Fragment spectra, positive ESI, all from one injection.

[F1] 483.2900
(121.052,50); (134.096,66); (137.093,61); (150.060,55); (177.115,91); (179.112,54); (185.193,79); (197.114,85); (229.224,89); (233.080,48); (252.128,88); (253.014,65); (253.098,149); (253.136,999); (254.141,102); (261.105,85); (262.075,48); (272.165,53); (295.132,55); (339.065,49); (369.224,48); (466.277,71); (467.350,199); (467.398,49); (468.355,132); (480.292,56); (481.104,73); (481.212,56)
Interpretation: The ion is C24H44NaO8+. This ion alone may not settle the call. Much of the strong signal is not assigned to this ion. RT = 5.7 min

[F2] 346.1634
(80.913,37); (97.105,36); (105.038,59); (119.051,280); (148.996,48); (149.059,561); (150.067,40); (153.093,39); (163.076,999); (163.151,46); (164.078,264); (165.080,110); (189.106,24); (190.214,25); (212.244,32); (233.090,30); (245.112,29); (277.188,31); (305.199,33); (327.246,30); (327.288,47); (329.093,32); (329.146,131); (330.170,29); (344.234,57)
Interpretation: Best ion formula, uncertain: C19H24NO5+. This ion alone may not settle the call. (p = 0.58). RT = 5.7 min.
Assigned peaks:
  163.076 C10H11O2+ (C9H13NO3 lost)
  149.059 C9H9O2+ (C10H15NO3 lost)
  119.051 C8H7O+

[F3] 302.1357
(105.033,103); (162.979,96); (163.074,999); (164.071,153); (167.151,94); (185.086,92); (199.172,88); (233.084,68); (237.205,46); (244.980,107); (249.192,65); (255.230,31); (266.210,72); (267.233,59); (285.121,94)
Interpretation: Best ion formula, uncertain: C17H20NO4+. This ion alone may not settle the call. (p = 0.77). RT = 5.8 min.
Assigned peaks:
  164.071 C9H10NO2+ (C8H10O2 lost)
  163.074 C10H11O2+ (C7H9NO2 lost)
  105.033 C7H5O+ (C10H15NO3 lost)

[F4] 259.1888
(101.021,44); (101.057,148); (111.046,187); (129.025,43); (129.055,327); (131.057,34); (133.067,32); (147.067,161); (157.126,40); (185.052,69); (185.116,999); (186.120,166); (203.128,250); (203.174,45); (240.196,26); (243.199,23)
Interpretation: Likely formula C14H26O4 ([M+H]+, ion C14H27O4+). This scan alone may not settle the call. (p = 0.88). RT = 6.1 min.
Structure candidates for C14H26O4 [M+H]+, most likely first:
  dibutyladipate, CCCCOC(=O)CCCCC(=O)OCCCC, p=0.20
  Diisobutyl adipate, CC(C)COC(=O)CCCCC(=O)OCC(C)C, p=0.13
  not listed, p=0.67
Assigned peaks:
  203.128 C10H19O4+ (C4H8 lost)
  185.116 C10H17O3+ (C4H10O lost)
  147.067 C6H11O4+ (C8H16 lost)
  129.055 C6H9O3+ (C8H18O lost)
  111.046 C6H7O2+ (C8H20O2 lost)

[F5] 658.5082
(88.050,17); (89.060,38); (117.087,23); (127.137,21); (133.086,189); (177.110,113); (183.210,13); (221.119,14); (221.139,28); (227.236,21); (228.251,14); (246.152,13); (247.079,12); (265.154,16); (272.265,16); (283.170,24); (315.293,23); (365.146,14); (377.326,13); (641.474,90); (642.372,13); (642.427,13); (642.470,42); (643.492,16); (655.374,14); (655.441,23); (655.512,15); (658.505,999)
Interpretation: Likely formula C33H68O11 ([M+NH4]+, ion C33H72NO11+). (p = 0.75). RT = 6.6 min.
Structure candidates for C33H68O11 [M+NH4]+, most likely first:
  C13-Alcohol-10-ethoxylate, CCCCCCCCCCCCCOCCOCCOCCOCCOCCOCCOCCOCCOCCOCCO, p=0.20
  not listed, p=0.80
Assigned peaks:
  658.505 C33H72NO11+ precursor
  377.326 C21H45O5+
  283.170 C19H23O2+
  247.079 C10H15O7+
  227.236 C15H31O+
  221.139 C10H21O5+
  183.210 C13H27+
  177.110 C8H17O4+
  133.086 C6H13O3+
  89.060 C4H9O2+

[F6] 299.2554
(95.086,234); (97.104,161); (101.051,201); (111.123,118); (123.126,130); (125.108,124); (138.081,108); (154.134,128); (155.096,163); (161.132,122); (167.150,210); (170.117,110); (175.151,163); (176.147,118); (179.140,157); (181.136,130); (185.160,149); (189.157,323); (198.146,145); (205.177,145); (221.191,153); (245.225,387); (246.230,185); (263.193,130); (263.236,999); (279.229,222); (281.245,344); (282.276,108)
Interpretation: Best ion formula, uncertain: C18H35O3+. RT = 6.8 min

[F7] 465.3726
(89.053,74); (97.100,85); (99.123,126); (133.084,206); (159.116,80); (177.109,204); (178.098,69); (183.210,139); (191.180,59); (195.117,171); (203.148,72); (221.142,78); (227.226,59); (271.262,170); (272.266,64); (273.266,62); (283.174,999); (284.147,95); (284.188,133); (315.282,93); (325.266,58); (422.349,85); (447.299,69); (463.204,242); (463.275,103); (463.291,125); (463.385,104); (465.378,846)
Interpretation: Best ion formula, uncertain: C25H53O7+. This scan alone may not settle the call. RT = 6.9 min

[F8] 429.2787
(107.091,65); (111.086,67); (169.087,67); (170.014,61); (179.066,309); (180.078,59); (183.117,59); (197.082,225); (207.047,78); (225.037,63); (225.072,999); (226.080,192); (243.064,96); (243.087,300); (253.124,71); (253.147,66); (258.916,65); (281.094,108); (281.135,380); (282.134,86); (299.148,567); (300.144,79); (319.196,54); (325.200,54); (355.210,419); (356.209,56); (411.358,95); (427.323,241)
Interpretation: Best ion formula, uncertain: C23H41O7+. This scan alone may not settle the call. Much of the strong signal is not assigned to this ion. RT = 7.1 min

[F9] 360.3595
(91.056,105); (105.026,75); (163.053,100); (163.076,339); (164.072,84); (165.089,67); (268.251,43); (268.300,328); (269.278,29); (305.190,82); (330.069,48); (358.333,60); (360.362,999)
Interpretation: Best ion formula, uncertain: C25H46N+. RT = 7.5 min

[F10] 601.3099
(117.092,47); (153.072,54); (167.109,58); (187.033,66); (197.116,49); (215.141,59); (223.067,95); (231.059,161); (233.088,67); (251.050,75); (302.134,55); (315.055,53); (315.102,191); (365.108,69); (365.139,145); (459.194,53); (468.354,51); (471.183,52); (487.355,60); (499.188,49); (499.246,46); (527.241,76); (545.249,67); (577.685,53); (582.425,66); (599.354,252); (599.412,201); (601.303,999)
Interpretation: Best ion formula, uncertain: C28H51NaO10P+. This scan alone may not settle the call. RT = 7.6 min

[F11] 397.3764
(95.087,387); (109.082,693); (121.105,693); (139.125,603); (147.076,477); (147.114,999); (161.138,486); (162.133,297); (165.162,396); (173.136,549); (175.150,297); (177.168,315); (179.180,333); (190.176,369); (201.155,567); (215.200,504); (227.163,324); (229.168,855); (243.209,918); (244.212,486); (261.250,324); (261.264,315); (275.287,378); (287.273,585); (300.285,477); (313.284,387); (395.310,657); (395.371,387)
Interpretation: Small ions: 139.125 C8H15N2+, 95.087 C7H11+. RT = 8.2 min

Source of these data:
Source given for the study: environmental samples
Acquired on: maXis
Setting: semi-arid steppe facility
Treatment: cadaver decomposition
Method: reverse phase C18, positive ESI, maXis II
Material: soil swab near human cadaver
Dataset: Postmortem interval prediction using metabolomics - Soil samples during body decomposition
